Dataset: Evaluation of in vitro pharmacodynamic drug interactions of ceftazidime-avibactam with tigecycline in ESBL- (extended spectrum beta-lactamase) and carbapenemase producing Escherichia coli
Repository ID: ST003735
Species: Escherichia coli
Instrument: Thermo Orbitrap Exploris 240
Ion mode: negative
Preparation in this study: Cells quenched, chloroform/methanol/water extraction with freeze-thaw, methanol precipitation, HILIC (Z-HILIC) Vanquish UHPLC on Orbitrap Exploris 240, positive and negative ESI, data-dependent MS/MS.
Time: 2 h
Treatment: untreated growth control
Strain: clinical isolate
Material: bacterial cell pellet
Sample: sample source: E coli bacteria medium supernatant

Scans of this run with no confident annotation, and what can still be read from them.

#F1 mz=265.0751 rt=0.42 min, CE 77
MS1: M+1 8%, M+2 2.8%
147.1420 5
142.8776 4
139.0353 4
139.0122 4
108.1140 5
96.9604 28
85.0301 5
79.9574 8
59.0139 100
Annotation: Ion C10H17O6S-, likely [M-H]- of C10H18O6S; structure open. A better scan would help confirm this. (p = 0.79).
Peaks:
m/z 96.9604 HO4S-
m/z 85.0301 C4H5O2-
m/z 59.0139 C2H3O2-

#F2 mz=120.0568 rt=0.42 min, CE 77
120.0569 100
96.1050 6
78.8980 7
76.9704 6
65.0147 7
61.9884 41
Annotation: Composition C6H6N3-; not identified further. A better scan would help confirm this. The spectrum may be mixed.

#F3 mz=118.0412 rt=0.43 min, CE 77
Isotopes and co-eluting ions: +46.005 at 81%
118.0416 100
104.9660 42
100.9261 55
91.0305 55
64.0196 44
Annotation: Ion C6H4N3-, likely [M-H]- of C6H5N3; structure open. (p = 0.98).
Chance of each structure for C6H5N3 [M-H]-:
0.21 1H-imidazo[4,5-b]pyridine, c1cnc2nc[nH]c2c1
0.04 3,4-dihydro-2H-pyrrole-2,5-dicarbonitrile, N#CC1=NC(C#N)CC1
0.75 none of these
Peaks:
m/z 118.0416 precursor
m/z 91.0305 C5H3N2- loss of HCN
m/z 64.0196 C4H2N- loss of C2H2N2

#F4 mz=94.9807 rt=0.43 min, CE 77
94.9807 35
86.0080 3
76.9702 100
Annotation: Ion CH3O3S-, likely [M-H]- of CH4O3S; structure open. A better scan would help confirm this. (p = 0.72).
Chance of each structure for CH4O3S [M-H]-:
0.29 Methanesulfonic acid, CS(=O)(=O)O
0.05 C=S(=O)(O)O
0.03 hydroxymethanesulfinic acid, O=S(O)CO
0.63 none of these
Peaks:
m/z 94.9807 precursor
m/z 76.9702 CHO2S- loss of H2O

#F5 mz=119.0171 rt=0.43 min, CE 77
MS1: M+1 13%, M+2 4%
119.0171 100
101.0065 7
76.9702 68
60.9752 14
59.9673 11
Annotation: Ion formula probably C4H7O2S-. Likely class: Sulfonyls. (p = 0.51).
Peaks:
m/z 119.0171 precursor
m/z 101.0065 C4H5OS- loss of H2O
m/z 76.9702 CHO2S- loss of C3H6
m/z 60.9752 CHOS- loss of C3H6O

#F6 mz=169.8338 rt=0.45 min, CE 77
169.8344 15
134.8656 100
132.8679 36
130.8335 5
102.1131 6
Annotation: Likely inorganic or metal-containing ion. (p = 0.65)

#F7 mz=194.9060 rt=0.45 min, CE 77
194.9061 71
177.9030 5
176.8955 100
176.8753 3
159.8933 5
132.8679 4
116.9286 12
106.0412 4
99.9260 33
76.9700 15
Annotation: Likely inorganic or metal-containing ion. (p = 0.80)

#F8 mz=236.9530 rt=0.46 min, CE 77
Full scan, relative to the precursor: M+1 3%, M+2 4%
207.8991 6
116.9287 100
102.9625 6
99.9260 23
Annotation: Likely inorganic or metal-containing ion. (p = 0.65)

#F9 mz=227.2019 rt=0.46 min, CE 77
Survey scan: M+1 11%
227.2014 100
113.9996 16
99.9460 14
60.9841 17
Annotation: Composition C14H27O2-; not identified further.

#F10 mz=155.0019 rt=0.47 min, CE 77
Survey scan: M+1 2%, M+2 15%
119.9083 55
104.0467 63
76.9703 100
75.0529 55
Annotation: Ion formula probably C3H7O5S-.

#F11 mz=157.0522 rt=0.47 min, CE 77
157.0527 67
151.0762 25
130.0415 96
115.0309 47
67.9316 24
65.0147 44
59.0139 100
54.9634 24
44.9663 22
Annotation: Composition C8H5N4-; not identified further. A better scan would help confirm this. The spectrum may be mixed.

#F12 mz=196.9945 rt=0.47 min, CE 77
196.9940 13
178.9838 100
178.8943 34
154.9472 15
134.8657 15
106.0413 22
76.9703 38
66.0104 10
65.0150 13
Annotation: Likely inorganic or metal-containing ion. (p = 0.80)

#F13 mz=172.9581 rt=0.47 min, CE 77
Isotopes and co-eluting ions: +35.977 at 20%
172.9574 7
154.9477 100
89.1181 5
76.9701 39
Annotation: Ion formula probably C2H5O5S2-. A better scan would help confirm this. (p = 0.70).
Peaks:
m/z 172.9574 precursor
m/z 154.9477 C2H3O4S2- loss of H2O
m/z 76.9701 CHO2S- loss of CH4O3S

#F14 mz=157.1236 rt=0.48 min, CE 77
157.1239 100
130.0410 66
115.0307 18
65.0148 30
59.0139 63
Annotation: Ion C9H17O2-, likely [M-H]- of C9H18O2; structure open. The spectrum may be mixed.

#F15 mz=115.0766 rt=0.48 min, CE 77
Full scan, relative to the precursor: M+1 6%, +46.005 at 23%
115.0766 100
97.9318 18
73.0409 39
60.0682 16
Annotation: Composition C6H11O2-; not identified further.
